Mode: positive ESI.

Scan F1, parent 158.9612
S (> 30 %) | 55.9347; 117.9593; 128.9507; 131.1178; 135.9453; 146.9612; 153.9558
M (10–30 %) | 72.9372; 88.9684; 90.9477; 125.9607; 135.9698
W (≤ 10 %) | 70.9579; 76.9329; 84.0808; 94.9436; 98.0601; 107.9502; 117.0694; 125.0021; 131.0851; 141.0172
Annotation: Likely inorganic or metal-containing ion. (p = 0.80). RT 8.5 min.

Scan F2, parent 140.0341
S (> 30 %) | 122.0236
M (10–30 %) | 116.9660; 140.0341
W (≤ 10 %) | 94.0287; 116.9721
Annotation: Ion C6H6NO3+, likely [M+H]+ of C6H5NO3; structure open. (p = 0.89). RT 8.6 min.
Peaks:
94.0287: C5H4NO+ (CH2O2 lost)
122.0236: C6H4NO2+ (H2O lost)
140.0341: C6H6NO3+ (precursor)
Chance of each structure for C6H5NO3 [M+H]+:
2-hydroxy-2H-pyridine-5-carboxylic acid, O=C(O)C1=C=NC(O)C=C1: 0.05
5-formyl-1H-pyrrole-2-carboxylic acid, O=Cc1ccc(C(=O)O)[nH]1: 0.05
something else: 0.90

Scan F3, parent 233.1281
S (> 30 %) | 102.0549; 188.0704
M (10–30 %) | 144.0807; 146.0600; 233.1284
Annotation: [M+H]+ of C13H16N2O2, probably 2-(dimethylamino)-3-(1H-indol-3-yl)propanoic acid, CN(C)C(Cc1c[nH]c2ccccc12)C(=O)O. Class: Indoles and derivatives. (p = 0.78). RT 8.6 min.
Peaks:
102.0549: C4H8NO2+ (piece *C(C(=O)O)N(C)C)
144.0807: C10H10N+ (C3H7NO2 lost)
146.0600: C9H8NO+ (C4H9NO lost)
188.0704: C11H10NO2+ (C2H7N lost)
233.1284: C13H17N2O2+ (precursor)
Chance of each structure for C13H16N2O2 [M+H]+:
2-(dimethylamino)-3-(1H-indol-3-yl)propanoic acid, CN(C)C(Cc1c[nH]c2ccccc12)C(=O)O: 0.78
something else: 0.22

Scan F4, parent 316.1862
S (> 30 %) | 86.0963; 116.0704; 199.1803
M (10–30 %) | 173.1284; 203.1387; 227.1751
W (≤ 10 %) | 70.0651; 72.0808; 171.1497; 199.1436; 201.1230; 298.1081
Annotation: [M+H]+ of C14H25N3O5; a weak lead is Ser-Leu-Pro, CC(C)CC(NC(=O)C(N)CO)C(=O)N1CCCC1C(=O)O or something close to it. Class: Carboxylic acids and derivatives. (p = 0.52). RT 8.5 min.
Peaks:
70.0651: C4H8N+
86.0963: C5H12N+
116.0704: C5H10NO2+
171.1497: C9H19N2O+
173.1284: C8H17N2O2+
199.1803: C11H23N2O+
201.1230: C9H17N2O3+
203.1387: C9H19N2O3+
227.1751: C12H23N2O2+ (C2H3NO3 lost)
Chance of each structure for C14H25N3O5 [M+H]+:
Ser-Ile-Pro, CCC(C)C(NC(=O)C(N)CO)C(=O)N1CCCC1C(=O)O: 0.17
Ser-Leu-Pro, CC(C)CC(NC(=O)C(N)CO)C(=O)N1CCCC1C(=O)O: 0.05
Ile-Ser-Pro, CCC(C)C(N)C(=O)NC(CO)C(=O)N1CCCC1C(=O)O: 0.05
something else: 0.73

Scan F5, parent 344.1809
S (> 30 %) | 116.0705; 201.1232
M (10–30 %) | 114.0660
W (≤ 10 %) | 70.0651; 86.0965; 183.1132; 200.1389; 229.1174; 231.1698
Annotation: [M+H]+ of C15H25N3O6; a weak lead is Asp-Ile-Pro, CCC(C)C(NC(=O)C(N)CC(=O)O)C(=O)N1CCCC1C(=O)O or something close to it. (p = 0.57). RT 8.5 min.
Peaks:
70.0651: C4H8N+
86.0965: C5H12N+
114.0660: C4H8N3O+
116.0705: C5H10NO2+
201.1232: C9H17N2O3+
229.1174: C10H17N2O4+
Chance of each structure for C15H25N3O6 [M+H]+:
Asp-Ile-Pro, CCC(C)C(NC(=O)C(N)CC(=O)O)C(=O)N1CCCC1C(=O)O: 0.57
Asp-Leu-Pro, CC(C)CC(NC(=O)C(N)CC(=O)O)C(=O)N1CCCC1C(=O)O: 0.05
something else: 0.38

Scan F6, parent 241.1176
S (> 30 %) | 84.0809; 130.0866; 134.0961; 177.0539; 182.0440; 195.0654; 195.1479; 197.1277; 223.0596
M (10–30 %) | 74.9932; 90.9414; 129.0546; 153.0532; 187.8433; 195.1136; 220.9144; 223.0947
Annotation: Ion formula probably C11H17N2O4+. (p = 0.60). RT 8.5 min.
Peaks:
84.0809: C5H10N+
129.0546: C6H9O3+
130.0866: C6H12NO2+
134.0961: C9H12N+
177.0539: C10H9O3+ (CH8N2O lost)
182.0440: C8H8NO4+ (C3H9N lost)
195.0654: C10H11O4+ (CH6N2 lost)
195.1136: C10H15N2O2+ (CH2O2 lost)
197.1277: C10H17N2O2+ (CO2 lost)

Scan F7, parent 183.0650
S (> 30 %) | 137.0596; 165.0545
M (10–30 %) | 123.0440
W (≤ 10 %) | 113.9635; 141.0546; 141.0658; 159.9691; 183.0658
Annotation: [M+H]+ of C9H10O4; best candidate, uncertain: 3,5-Dihydroxyphenylpropionoic acid, O=C(O)CCc1cc(O)cc(O)c1. (p = 0.62). RT 8.5 min.
Peaks:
123.0440: C7H7O2+ (C2H4O2 lost)
137.0596: C8H9O2+ (CH2O2 lost)
165.0545: C9H9O3+ (H2O lost)
183.0658: C9H11O4+ (precursor)
Chance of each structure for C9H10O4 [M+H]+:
3,5-Dihydroxyphenylpropionoic acid, O=C(O)CCc1cc(O)cc(O)c1: 0.62
something else: 0.38

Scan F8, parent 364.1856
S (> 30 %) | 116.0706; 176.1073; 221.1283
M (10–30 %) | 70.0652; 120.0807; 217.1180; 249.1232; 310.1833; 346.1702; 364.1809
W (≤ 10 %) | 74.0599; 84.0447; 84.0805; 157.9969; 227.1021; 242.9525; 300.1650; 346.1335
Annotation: [M+H]+ of C18H25N3O5; probably Phe-Thr-Pro, CC(O)C(NC(=O)C(N)Cc1ccccc1)C(=O)N1CCCC1C(=O)O or a near isomer. Class: Carboxylic acids and derivatives. (p = 0.73). RT 8.4 min.
Peaks:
70.0652: C4H8N+
74.0599: C3H8NO+
116.0706: C5H10NO2+
120.0807: C8H10N+
176.1073: C11H14NO+
217.1180: C9H17N2O4+
221.1283: C12H17N2O2+
227.1021: C10H15N2O4+
249.1232: C13H17N2O3+
Chance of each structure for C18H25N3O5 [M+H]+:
Phe-Thr-Pro, CC(O)C(NC(=O)C(N)Cc1ccccc1)C(=O)N1CCCC1C(=O)O: 0.73
something else: 0.27

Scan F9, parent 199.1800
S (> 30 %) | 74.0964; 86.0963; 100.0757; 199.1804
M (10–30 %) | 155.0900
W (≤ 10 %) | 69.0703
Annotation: Ion formula C11H23N2O+; adduct and structure open. This scan alone may not settle the call. (p = 0.95). RT 8.6 min.
Peaks:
69.0703: C5H9+
74.0964: C4H12N+
86.0963: C5H12N+
100.0757: C5H10NO+ (C6H13N lost)
199.1804: C11H23N2O+ (precursor)

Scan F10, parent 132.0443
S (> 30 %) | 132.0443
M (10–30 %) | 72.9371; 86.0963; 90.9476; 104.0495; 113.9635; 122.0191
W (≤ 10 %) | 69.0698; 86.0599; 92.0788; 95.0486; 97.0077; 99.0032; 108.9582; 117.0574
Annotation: Ion formula probably C8H6NO+. This spectrum alone may not be enough to confirm it. RT 8.6 min.

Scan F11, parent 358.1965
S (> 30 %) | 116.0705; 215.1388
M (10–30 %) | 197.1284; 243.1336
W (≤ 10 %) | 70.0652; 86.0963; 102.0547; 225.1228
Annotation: [M+H]+ of C16H27N3O6; a weak lead is Glu-Ile-Pro, CCC(C)C(NC(=O)C(N)CCC(=O)O)C(=O)N1CCCC1C(=O)O or something close to it. Class: Carboxylic acids and derivatives. (p = 0.51). RT 8.5 min.
Peaks:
70.0652: C4H8N+
86.0963: C5H12N+
116.0705: C5H10NO2+
197.1284: C10H17N2O2+
215.1388: C10H19N2O3+
225.1228: C11H17N2O3+
243.1336: C11H19N2O4+
Chance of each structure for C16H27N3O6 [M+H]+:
Glu-Ile-Pro, CCC(C)C(NC(=O)C(N)CCC(=O)O)C(=O)N1CCCC1C(=O)O: 0.24
Glu-Leu-Pro, CC(C)CC(NC(=O)C(N)CCC(=O)O)C(=O)N1CCCC1C(=O)O: 0.11
something else: 0.65

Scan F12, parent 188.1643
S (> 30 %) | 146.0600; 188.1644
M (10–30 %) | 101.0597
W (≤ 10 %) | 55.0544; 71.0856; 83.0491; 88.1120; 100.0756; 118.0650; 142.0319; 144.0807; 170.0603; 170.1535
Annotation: Ion C10H22NO2+, likely [M+H]+ of C10H21NO2; structure open. RT 8.6 min.

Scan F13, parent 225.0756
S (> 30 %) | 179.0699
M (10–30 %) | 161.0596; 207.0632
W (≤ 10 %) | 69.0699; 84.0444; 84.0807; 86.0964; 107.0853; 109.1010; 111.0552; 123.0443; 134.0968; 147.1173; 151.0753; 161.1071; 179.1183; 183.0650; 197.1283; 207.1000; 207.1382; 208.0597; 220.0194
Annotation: Ion C11H13O5+, likely [M+H]+ of C11H12O5; structure open. This scan alone may not settle the call. (p = 0.81). RT 8.6 min.
Peaks:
107.0853: C8H11+
123.0443: C7H7O2+
151.0753: C9H11O2+ (C2H2O3 lost)
161.0596: C10H9O2+ (CH2O2 + H2O lost)
179.0699: C10H11O3+ (CH2O2 lost)

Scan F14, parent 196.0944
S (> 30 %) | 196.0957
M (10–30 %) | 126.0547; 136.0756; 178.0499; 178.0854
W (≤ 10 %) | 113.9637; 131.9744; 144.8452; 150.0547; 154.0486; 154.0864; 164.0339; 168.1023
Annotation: Ion C10H14NO3+, likely [M+H]+ of C10H13NO3; structure open. (p = 0.71). RT 8.5 min.
Peaks:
126.0547: C6H8NO2+ (C4H6O lost)
136.0756: C8H10NO+ (C2H4O2 lost)
150.0547: C8H8NO2+ (C2H6O lost)
154.0864: C8H12NO2+ (C2H2O lost)
168.1023: C9H14NO2+ (CO lost)
178.0854: C10H12NO2+ (H2O lost)
196.0957: C10H14NO3+ (precursor)

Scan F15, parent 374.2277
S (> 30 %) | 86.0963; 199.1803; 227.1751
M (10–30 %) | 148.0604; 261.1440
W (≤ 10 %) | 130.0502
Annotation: [M+H]+ of C17H31N3O6; a weak lead is Ile-Leu-Glu, CCC(C)C(N)C(=O)NC(CC(C)C)C(=O)NC(CCC(=O)O)C(=O)O or something close to it. (p = 0.51). RT 8.5 min.
Peaks:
86.0963: C5H12N+
148.0604: C5H10NO4+
199.1803: C11H23N2O+
227.1751: C12H23N2O2+
261.1440: C11H21N2O5+
Chance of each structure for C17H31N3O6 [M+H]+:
Ile-Ile-Glu, CCC(C)C(N)C(=O)NC(C(=O)NC(CCC(=O)O)C(=O)O)C(C)CC: 0.06
Leu-Leu-Glu, CC(C)CC(N)C(=O)NC(CC(C)C)C(=O)NC(CCC(=O)O)C(=O)O: 0.06
Ile-Leu-Glu, CCC(C)C(N)C(=O)NC(CC(C)C)C(=O)NC(CCC(=O)O)C(=O)O: 0.05
something else: 0.83

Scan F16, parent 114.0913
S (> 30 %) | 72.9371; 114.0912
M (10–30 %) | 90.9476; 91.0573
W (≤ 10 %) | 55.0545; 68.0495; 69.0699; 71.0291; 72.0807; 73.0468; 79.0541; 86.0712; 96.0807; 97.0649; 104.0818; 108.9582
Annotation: Ion C6H12NO+, likely [M+H]+ of C6H11NO; structure open. RT 8.5 min.

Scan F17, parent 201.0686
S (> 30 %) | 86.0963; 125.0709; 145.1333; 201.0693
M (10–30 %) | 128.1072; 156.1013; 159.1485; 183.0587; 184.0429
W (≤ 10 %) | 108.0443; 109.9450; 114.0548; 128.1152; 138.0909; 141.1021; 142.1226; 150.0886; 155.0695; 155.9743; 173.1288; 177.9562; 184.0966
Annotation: Ion formula probably C8H13N2O2S+. This spectrum alone may not be enough to confirm it. (p = 0.72). RT 8.5 min.
Peaks:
86.0963: C5H12N+
108.0443: C6H6NO+ (C2H7NOS lost)
114.0548: C5H8NO2+ (C3H5NS lost)
125.0709: C6H9N2O+ (C2H4OS lost)
141.1021: C7H13N2O+ (COS lost)
183.0587: C8H11N2OS+ (H2O lost)
184.0429: C8H10NO2S+ (NH3 lost)
201.0693: C8H13N2O2S+ (precursor)

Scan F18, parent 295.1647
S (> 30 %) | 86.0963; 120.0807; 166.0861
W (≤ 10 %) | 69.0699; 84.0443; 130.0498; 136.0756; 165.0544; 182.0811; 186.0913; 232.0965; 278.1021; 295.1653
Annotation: [M+H]+ of C15H22N2O4; a weak lead is H-Leu-Tyr-OH, CC(C)CC(N)C(=O)NC(Cc1ccc(O)cc1)C(=O)O or something close to it. Class: Carboxylic acids and derivatives. (p = 0.55). RT 8.5 min.
Peaks:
84.0443: C4H6NO+
86.0963: C5H12N+
120.0807: C8H10N+
166.0861: C9H12NO2+
182.0811: C9H12NO3+
295.1653: C15H23N2O4+ (precursor)
Chance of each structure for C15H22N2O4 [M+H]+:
H-Leu-Tyr-OH, CC(C)CC(N)C(=O)NC(Cc1ccc(O)cc1)C(=O)O: 0.55
Ile-Tyr, CCC(C)C(N)C(=O)NC(Cc1ccc(O)cc1)C(=O)O: 0.11
something else: 0.34

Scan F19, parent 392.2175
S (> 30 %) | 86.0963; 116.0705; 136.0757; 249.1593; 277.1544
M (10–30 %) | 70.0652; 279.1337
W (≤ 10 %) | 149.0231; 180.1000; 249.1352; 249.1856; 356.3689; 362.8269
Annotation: Ion C20H30N3O5+, likely [M+H]+ of C20H29N3O5; structure open. Class: Carboxylic acids and derivatives. (p = 0.96). RT 8.6 min.
Peaks:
70.0652: C4H8N+
86.0963: C5H12N+
116.0705: C5H10NO2+
136.0757: C8H10NO+
149.0231: C8H5O3+
249.1593: C14H21N2O2+
277.1544: C15H21N2O3+
279.1337: C14H19N2O4+
Chance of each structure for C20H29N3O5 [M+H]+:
Leu-Tyr-Pro, CC(C)CC(N)C(=O)NC(Cc1ccc(O)cc1)C(=O)N1CCCC1C(=O)O: 0.20
Ile-Tyr-Pro, CCC(C)C(N)C(=O)NC(Cc1ccc(O)cc1)C(=O)N1CCCC1C(=O)O: 0.11
something else: 0.69

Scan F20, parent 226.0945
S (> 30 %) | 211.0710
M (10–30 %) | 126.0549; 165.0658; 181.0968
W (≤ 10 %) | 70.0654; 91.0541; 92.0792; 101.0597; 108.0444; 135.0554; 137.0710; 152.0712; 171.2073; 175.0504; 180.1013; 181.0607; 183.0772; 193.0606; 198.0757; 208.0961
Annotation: By mass alone: 137.0710 C7H9N2O+, 101.0597 C5H9O2+, 91.0541 C7H7+. RT 8.5 min.

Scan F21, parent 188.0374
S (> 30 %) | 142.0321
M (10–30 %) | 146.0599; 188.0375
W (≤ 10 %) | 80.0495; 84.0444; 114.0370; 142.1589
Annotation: [M+H]+ of C7H9NO3S; best candidate, uncertain: O=C(O)C1CSC2CCC(=O)N21. (p = 0.56). RT 8.5 min.
Peaks:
84.0444: C4H6NO+
114.0370: C5H8NS+ (C2H2O3 lost)
142.0321: C6H8NOS+ (CH2O2 lost)
188.0375: C7H10NO3S+ (precursor)
Chance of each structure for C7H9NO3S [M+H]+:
O=C(O)C1CSC2CCC(=O)N21: 0.56
something else: 0.44

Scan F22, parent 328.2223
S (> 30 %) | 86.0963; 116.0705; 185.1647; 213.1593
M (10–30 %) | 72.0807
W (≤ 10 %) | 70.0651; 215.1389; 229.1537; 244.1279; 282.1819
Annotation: [M+H]+ of C16H29N3O4; a weak lead is Leu-Val-Pro, CC(C)CC(N)C(=O)NC(C(=O)N1CCCC1C(=O)O)C(C)C or something close to it. (p = 0.52). RT 8.5 min.
Peaks:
70.0651: C4H8N+
72.0807: C4H10N+
86.0963: C5H12N+
116.0705: C5H10NO2+
185.1647: C10H21N2O+
213.1593: C11H21N2O2+
215.1389: C10H19N2O3+
Chance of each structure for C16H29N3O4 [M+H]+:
Ile-Val-Pro, CCC(C)C(N)C(=O)NC(C(=O)N1CCCC1C(=O)O)C(C)C: 0.10
Val-Ile-Pro, CCC(C)C(NC(=O)C(N)C(C)C)C(=O)N1CCCC1C(=O)O: 0.08
Leu-Val-Pro, CC(C)CC(N)C(=O)NC(C(=O)N1CCCC1C(=O)O)C(C)C: 0.06
Val-Leu-Pro, CC(C)CC(NC(=O)C(N)C(C)C)C(=O)N1CCCC1C(=O)O: 0.04
something else: 0.72

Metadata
Sample origin: Homo sapiens
Treatment: omnivore diet
Extract: wet
Method: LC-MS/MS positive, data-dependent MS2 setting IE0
Material: stool
Project: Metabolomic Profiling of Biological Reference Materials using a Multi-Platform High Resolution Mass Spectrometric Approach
Tags: Metabolomics, Biofluid
